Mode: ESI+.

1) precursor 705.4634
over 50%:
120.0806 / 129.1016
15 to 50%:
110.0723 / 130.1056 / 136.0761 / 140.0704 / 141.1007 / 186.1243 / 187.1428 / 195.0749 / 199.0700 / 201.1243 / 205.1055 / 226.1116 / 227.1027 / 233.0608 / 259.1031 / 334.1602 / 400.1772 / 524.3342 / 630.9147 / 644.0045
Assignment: Small ions: 136.0761 C8H10NO+, 120.0806 C8H10N+. No formula scored well. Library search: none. It comes off at 409 s.

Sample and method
Sample origin: Homo sapiens
MS platform: maXis
This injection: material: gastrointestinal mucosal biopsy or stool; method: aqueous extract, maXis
Dataset: Human dataset
Keywords: Human, Gastrointestinal tract
